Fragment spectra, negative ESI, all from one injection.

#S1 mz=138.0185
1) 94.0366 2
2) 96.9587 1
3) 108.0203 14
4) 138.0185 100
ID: Reads as inorganic or metal-containing ion. A better scan would help confirm this. Estimated probability 0.78. Observed at 1862 s. Collision energy 21.5.

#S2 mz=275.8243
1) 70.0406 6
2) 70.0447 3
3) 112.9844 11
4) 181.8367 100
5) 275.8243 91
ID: Reads as inorganic or metal-containing ion. Estimated probability 0.80. Observed at 1863 s. Collision energy 21.5.

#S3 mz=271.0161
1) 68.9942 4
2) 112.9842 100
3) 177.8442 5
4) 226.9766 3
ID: Reads as inorganic or metal-containing ion. A better scan would help confirm this. Estimated probability 0.78. Observed at 1862 s. Collision energy 21.5.

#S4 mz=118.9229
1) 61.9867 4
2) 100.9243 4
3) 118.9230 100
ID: Reads as inorganic or metal-containing ion. A better scan would help confirm this. Estimated probability 0.78. The spectrum may be mixed. Observed at 1861 s. Collision energy 21.5.

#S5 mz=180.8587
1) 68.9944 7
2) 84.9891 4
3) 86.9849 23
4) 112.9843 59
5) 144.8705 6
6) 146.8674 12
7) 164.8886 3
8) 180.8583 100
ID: Reads as inorganic or metal-containing ion. Estimated probability 0.80. The spectrum may be mixed. Observed at 1861 s. Collision energy 21.5.

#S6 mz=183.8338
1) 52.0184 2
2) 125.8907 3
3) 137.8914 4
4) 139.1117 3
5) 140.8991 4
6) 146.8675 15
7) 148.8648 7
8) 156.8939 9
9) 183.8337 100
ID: Reads as inorganic or metal-containing ion. Estimated probability 0.80. Observed at 1861 s. Collision energy 21.5.

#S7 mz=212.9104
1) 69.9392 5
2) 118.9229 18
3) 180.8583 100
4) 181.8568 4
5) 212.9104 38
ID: Reads as inorganic or metal-containing ion. Estimated probability 0.80. The spectrum may be mixed. Observed at 1862 s. Collision energy 21.5.

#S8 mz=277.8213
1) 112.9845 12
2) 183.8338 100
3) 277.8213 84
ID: Reads as inorganic or metal-containing ion. A better scan would help confirm this. Estimated probability 0.78. Observed at 1864 s. Collision energy 21.5.

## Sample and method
Source: Solanum lycopersicum
Acquired on: Thermo Q Exactive Plus Orbitrap
Sample: extract: isopropanol/chloroform/methanol lipid extraction; material: roots; strain: Moneymaker; treatment: control (no waterlogging); method: C30 reversed phase, negative mode; chromatography: Reversed phase; Thermo Accucore C30 (150 x 2.1mm,2.6um)
Study: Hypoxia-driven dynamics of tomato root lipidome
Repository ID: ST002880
